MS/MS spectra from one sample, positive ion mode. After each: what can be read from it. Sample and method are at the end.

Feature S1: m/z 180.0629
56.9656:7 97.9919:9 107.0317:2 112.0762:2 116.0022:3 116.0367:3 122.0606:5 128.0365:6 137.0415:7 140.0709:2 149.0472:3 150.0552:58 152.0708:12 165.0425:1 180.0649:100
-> Unassigned. Retention time: 1.9 min.

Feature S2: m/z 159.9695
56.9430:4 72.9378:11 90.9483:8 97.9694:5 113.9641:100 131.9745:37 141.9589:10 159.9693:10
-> Reads as inorganic or metal-containing ion. Retention time: 2.7 min.

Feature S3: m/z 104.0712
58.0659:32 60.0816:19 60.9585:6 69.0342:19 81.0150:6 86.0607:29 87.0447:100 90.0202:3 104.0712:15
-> [M+H]+ of C4H9NO2, probably gamma-Aminobutyric acid, NCCCC(=O)O. Retention time: 1.6 min.
Peak assignments: 58.0659 = C3H8N+ (loss of CH2O2); 60.0816 = C3H10N+ (loss of CO2); 69.0342 = C4H5O+ (loss of H2O + NH3); 86.0607 = C4H8NO+ (loss of H2O); 87.0447 = C4H7O2+ (loss of NH3); 104.0712 = precursor
Possible structures for C4H9NO2 [M+H]+ (probability): gamma-Aminobutyric acid, NCCCC(=O)O, p=0.72; none of these, p=0.28

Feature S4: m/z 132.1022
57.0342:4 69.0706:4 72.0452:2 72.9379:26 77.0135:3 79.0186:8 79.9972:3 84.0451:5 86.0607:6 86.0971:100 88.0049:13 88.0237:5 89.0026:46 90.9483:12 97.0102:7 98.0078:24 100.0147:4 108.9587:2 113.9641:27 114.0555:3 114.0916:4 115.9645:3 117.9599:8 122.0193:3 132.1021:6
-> C6H14NO2+; most likely C6H13NO2 as [M+H]+. No structure assigned. Much of the strong signal is not assigned to this ion. Retention time: 2.6 min.

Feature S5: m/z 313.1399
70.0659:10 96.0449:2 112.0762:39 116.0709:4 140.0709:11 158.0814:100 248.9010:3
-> Best ion formula, uncertain: C14H21N2O6+. Retention time: 2.3 min.
Peak assignments: 70.0659 = C4H8N+; 112.0762 = C6H10NO+; 116.0709 = C5H10NO2+; 140.0709 = C7H10NO2+; 158.0814 = C7H12NO3+

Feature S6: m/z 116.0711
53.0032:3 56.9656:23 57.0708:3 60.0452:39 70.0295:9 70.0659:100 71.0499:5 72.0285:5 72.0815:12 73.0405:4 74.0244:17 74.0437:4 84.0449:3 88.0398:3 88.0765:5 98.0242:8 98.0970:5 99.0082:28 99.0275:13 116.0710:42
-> C5H10NO2+; most likely C5H9NO2 as [M+H]+. No structure assigned. Retention time: 2.4 min.
Peak assignments: 60.0452 = C2H6NO+ (loss of C3H4O); 70.0295 = C3H4NO+ (loss of C2H6O); 70.0659 = C4H8N+ (loss of CH2O2); 71.0499 = C4H7O+ (loss of CH3NO); 72.0815 = C4H10N+ (loss of CO2); 74.0244 = C2H4NO2+ (loss of C3H6); 88.0765 = C4H10NO+ (loss of CO); 116.0710 = precursor

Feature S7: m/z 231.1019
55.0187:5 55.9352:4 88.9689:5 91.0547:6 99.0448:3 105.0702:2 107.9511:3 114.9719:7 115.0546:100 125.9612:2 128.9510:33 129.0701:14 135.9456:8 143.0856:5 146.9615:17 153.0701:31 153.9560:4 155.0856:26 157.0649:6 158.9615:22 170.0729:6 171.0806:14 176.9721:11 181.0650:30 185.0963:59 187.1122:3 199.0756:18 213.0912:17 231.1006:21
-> Tentatively Kawain, COC1=CC(=O)OC(C=Cc2ccccc2)C1 (C14H14O3, [M+H]+). Retention time: 2.9 min.
Peak assignments: 55.0187 = C3H3O+; 91.0547 = C7H7+; 115.0546 = C9H7+; 129.0701 = C10H9+; 143.0856 = C11H11+ (loss of C3H4O3); 153.0701 = C12H9+ (loss of C2H6O3); 155.0856 = C12H11+ (loss of C2H4O3); 157.0649 = C11H9O+ (loss of C3H6O2); 171.0806 = C12H11O+ (loss of C2H4O2); 181.0650 = C13H9O+ (loss of CH6O2); 185.0963 = C13H13O+ (loss of CH2O2); 199.0756 = C13H11O2+ (loss of CH4O); 213.0912 = C14H13O2+ (loss of H2O); 231.1006 = precursor
Possible structures for C14H14O3 [M+H]+ (probability): Kawain, COC1=CC(=O)OC(C=Cc2ccccc2)C1, p=0.54; 3-(methoxymethylidene)-5-[(E)-2-phenylethenyl]oxolan-2-one, COC=C1CC(C=Cc2ccccc2)OC1=O, p=0.07; none of these, p=0.39

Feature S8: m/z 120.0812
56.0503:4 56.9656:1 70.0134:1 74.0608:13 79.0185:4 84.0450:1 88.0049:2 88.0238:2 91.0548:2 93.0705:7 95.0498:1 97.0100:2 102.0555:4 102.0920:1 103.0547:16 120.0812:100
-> Best ion formula, uncertain: C8H10N+. Another ion of the same compound would help confirm this. Retention time: 1.9 min.
Peak assignments: 56.0503 = C3H6N+ (loss of C5H4); 91.0548 = C7H7+ (loss of CH3N); 93.0705 = C7H9+ (loss of HCN); 103.0547 = C8H7+ (loss of NH3); 120.0812 = precursor

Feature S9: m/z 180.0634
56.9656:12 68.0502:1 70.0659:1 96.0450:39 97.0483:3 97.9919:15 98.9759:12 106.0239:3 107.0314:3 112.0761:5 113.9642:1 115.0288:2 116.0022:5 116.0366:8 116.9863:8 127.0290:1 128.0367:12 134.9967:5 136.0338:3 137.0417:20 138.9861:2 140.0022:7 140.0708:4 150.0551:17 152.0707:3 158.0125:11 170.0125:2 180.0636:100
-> Composition C7H11NNaO3+; not identified further. Another ion of the same compound would help confirm this. Retention time: 2.5 min.

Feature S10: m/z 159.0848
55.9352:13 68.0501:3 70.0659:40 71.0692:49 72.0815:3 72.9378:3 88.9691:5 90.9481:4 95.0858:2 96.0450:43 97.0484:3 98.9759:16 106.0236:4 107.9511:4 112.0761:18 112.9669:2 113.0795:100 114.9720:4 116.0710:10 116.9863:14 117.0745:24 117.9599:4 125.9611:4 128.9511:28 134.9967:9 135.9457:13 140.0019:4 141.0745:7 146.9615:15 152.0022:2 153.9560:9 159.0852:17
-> Composition C7H12NO3+; not identified further. The selected precursor is its M+1 isotope peak. Retention time: 2.5 min.

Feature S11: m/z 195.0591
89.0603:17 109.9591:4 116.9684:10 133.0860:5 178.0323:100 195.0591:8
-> Tentative formulas, best first: C9H11N2OS+, score 0.87. If right, neutral C9H10N2OS, [M+H]+. Neutral losses: NH3 to 178.0323. Retention time: 2.4 min.

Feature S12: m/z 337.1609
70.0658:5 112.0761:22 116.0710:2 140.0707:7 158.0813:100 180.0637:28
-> C13H25N2O8+; most likely C13H21NO8 as [M+NH4]+. No structure assigned. Retention time: 2.0 min.
Peak assignments: 70.0658 = C4H8N+; 112.0761 = C6H10NO+; 140.0707 = C7H10NO2+; 158.0813 = C7H12NO3+
Possible structures for C13H21NO8 [M+NH4]+ (probability): CC(=O)N1CCCC1C(=O)OC1OC(CO)C(O)C(O)C1O (in silico), p=0.16; none of these, p=0.84

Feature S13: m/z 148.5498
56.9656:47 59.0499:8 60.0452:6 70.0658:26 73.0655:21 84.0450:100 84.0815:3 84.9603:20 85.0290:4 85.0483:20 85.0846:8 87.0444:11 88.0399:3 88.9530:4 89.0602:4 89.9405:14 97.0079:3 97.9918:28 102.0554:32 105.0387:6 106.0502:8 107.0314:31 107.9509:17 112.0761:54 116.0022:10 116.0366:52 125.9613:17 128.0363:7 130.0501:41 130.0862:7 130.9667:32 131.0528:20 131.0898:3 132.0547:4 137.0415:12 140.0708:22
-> No confident match or formula. Retention time: 2.2 min.

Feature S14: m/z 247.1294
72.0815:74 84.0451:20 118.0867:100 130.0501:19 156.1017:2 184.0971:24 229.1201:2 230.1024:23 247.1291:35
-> [M+H]+ of C10H18N2O5, probably gamma-glutamylvaline, CC(C)C(NC(=O)CCC(N)C(=O)O)C(=O)O. Retention time: 1.7 min.
Peak assignments: 72.0815 = C4H10N+ valine immonium; 84.0451 = C4H6NO+; 118.0867 = C5H12NO2+; 130.0501 = C5H8NO3+; 184.0971 = C9H14NO3+ (loss of CH5NO2); 230.1024 = C10H16NO5+ (loss of NH3); 247.1291 = precursor
Possible structures for C10H18N2O5 [M+H]+ (probability): gamma-glutamylvaline, CC(C)C(NC(=O)CCC(N)C(=O)O)C(=O)O, p=0.70; 2-amino-5-[[(1S)-1-carboxybutyl]amino]-5-oxopentanoic acid, CCCC(NC(=O)CCC(N)C(=O)O)C(=O)O, p=0.04; none of these, p=0.26

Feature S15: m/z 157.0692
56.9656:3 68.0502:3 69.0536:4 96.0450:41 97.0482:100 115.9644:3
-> Neutral losses: C2H4O2 to 97.0482. Retention time: 2.4 min.

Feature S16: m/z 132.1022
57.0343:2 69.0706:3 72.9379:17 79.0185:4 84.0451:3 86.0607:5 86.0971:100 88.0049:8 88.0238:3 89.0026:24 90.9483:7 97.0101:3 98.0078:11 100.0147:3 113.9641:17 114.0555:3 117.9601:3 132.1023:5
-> C6H14NO2+; most likely C6H13NO2 as [M+H]+. No structure assigned. This scan alone may not settle the call. Retention time: 2.0 min.
Peak assignments: 86.0607 = C4H8NO+ (loss of C2H6O); 86.0971 = C5H12N+ (loss of CH2O2); 132.1023 = precursor
Possible structures for C6H13NO2 [M+H]+ (probability): Leucine, CC(C)CC(N)C(=O)O, p=0.38; Isoleucine, CCC(C)C(N)C(=O)O, p=0.10; none of these, p=0.52

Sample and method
Sample origin: Piper methysticum
Acquired on: Q Exactive
Strain: Issa
Material: leaf
Project: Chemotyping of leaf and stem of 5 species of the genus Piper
Keywords: piper
MassIVE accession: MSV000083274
